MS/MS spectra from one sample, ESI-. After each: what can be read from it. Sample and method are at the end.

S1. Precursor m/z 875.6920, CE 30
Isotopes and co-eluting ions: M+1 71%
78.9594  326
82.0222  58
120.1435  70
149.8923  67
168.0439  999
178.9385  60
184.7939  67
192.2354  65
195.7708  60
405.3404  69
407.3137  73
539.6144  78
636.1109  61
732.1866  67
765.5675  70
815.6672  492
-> Probably SM 42:1;O3, C47H95N2O7P, as [M+HCOO]-. Estimated probability 0.80. Retention 1361 s.
Peak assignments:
78.9594: O3P-
168.0439: C4H11NO4P-
178.9385: C3O7P-
407.3137: C20H43N2O6-
815.6672: C46H92N2O7P- (C2H4O2 lost)

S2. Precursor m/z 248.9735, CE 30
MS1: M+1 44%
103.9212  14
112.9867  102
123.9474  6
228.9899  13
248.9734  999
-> Reads as inorganic or metal-containing ion. Estimated probability 0.65. Retention 1364 s.

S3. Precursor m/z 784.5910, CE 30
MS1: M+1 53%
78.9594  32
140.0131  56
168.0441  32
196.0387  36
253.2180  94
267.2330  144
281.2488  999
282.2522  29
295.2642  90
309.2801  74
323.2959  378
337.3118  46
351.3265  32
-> Ion formula probably C44H83NO8P-. Retention 1370 s.
Peak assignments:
253.2180: C16H29O2-
267.2330: C17H31O2-
281.2488: C18H33O2-
295.2642: C19H35O2-
309.2801: C20H37O2-
323.2959: C21H39O2-
337.3118: C22H41O2-

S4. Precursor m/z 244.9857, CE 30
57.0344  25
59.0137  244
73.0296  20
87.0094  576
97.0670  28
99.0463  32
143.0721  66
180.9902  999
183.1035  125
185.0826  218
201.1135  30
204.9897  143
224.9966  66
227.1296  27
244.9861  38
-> Formula candidates: C8H6O7P- 0.58. The first would be C8H7O7P as [M-H]-. Assuming C8H6O7P-: fragment formulas: 87.0094 C3H3O3-, 59.0137 C2H3O2-. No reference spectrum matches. The spectrum may be mixed. Retention 1374 s.

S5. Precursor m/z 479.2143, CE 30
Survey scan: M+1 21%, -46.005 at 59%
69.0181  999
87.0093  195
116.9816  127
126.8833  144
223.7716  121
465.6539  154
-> Ion formula probably C21H35O12-. This ion alone may not settle the call. Retention 1380 s.

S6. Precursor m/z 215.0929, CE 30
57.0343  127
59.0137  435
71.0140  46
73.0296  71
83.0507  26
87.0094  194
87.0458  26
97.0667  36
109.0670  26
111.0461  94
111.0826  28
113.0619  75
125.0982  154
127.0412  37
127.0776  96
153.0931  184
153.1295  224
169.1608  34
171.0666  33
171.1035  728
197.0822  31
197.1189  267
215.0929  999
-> Ion formula probably C10H15O5-. Estimated probability 0.84. The spectrum may be mixed. Retention 1392 s.
Peak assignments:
57.0343: C3H5O-
59.0137: C2H3O2-
71.0140: C3H3O2-
73.0296: C3H5O2-
87.0094: C3H3O3-
97.0667: C6H9O-
111.0461: C6H7O2-
125.0982: C8H13O- (C2H2O4 lost)
153.0931: C9H13O2- (CH2O3 lost)
171.0666: C8H11O4- (C2H4O lost)
171.1035: C9H15O3- (CO2 lost)
197.0822: C10H13O4- (H2O lost)
215.0929: C10H15O5- precursor

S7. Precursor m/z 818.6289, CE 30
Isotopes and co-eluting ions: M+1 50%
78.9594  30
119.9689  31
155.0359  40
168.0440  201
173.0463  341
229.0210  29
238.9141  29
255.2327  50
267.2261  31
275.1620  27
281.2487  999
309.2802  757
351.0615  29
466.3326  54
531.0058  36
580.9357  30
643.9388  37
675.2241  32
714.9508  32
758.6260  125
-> C45H89NO9P-; most likely C44H88NO7P as [M+HCOO]-. No structure assigned. Estimated probability 0.84. Retention 1395 s.
Peak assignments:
168.0440: C4H11NO4P-
173.0463: C7H9O5-
255.2327: C16H31O2-
281.2487: C18H33O2-
309.2802: C20H37O2-
466.3326: C23H49NO6P-

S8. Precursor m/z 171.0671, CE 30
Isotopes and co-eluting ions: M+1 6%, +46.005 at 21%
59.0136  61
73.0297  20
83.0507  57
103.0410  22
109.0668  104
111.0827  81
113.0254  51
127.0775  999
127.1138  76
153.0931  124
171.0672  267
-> Precursor loses CO2 to 127.0775. Fragments with one fitting formula: 83.0507 C5H7O-, 59.0136 C2H3O2-. No confident formula. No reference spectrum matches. Retention 1396 s.

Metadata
Source: Homo sapiens
Acquired on: Thermo Q Exactive Orbitrap
Study design: Untargeted lipidomics of MiaPaCa-2 pancreatic cancer cells compared between control and cystine limitation stress adapted (CLSA) cells. The study asks how chronic cystine limitation reprograms lipid metabolism.
Strain: MiaPaCa-2
Extract: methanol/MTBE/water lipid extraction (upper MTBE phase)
Material: pancreatic cancer cells
Run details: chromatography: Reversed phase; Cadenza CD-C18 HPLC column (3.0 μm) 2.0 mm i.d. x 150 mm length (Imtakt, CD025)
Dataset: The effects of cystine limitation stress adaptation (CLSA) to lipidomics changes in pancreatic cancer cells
